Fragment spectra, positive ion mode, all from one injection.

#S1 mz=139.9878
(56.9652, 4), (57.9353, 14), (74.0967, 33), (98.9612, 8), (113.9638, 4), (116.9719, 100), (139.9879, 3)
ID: Likely inorganic or metal-containing ion. Retention time: 7.9 min.

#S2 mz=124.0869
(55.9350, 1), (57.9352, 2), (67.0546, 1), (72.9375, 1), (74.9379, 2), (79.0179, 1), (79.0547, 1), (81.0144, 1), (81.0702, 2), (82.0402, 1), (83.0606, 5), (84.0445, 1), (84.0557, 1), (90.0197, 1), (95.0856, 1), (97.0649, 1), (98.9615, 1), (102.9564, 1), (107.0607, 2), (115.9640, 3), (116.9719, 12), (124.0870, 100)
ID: Ion formula C6H10N3+; adduct and structure open. Retention time: 8.1 min.

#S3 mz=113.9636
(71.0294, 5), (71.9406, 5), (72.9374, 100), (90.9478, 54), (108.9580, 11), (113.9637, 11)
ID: Likely iron adduct ion: FeC2H4NO+. Retention time: 8.1 min.

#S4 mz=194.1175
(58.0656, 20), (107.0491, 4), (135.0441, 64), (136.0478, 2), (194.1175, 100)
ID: Tentatively (4-carboxyphenyl)methyl-trimethylazanium, C[N+](C)(C)Cc1ccc(C(=O)O)cc1 (C11H16NO2, [M]+). Retention time: 8.2 min.
Assigned peaks: m/z 194.1175 C11H16NO2+ precursor; m/z 135.0441 C8H7O2+ (loss of C3H9N); m/z 107.0491 C7H7O+ (loss of C4H9NO); m/z 58.0656 C3H8N+
Ranked candidates for C11H16NO2 [M]+: (4-carboxyphenyl)methyl-trimethylazanium, C[N+](C)(C)Cc1ccc(C(=O)O)cc1: 0.57; (3-carboxyphenyl)methyl-trimethylazanium, C[N+](C)(C)Cc1cccc(C(=O)O)c1: 0.06; not listed: 0.37

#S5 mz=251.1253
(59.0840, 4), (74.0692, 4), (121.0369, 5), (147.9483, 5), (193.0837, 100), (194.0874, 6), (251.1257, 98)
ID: Tentative composition C12H20NaO4+. Retention time: 8.4 min.
Assigned peaks: m/z 251.1257 C12H20NaO4+ precursor; m/z 193.0837 C9H14NaO3+ (loss of C3H6O)

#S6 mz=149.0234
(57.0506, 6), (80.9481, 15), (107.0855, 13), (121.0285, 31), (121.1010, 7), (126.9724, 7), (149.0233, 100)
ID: Ion formula C8H5O3+; adduct and structure open. A better scan would help confirm this. Retention time: 8.4 min.

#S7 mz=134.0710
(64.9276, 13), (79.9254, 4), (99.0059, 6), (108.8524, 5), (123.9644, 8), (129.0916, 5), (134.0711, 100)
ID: Ion formula C7H8N3+; adduct and structure open. A better scan would help confirm this. Retention time: 8.5 min.

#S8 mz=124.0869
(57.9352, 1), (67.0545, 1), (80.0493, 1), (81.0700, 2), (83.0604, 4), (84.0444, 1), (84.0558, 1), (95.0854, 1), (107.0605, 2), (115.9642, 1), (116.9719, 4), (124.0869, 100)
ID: Ion formula C6H10N3+; adduct and structure open. Retention time: 8.6 min.

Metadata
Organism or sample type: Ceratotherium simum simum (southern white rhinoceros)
MS platform: Q Exactive
Sex: female
Extract: methanol-water (1:1)
Latitude and longitude as deposited: 32.88 N, 117.23 W
Setting: zoo
Health: healthy
Method: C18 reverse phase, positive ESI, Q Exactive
Material: feces
Title: SD Zoo - Rhino fecal samples 2019
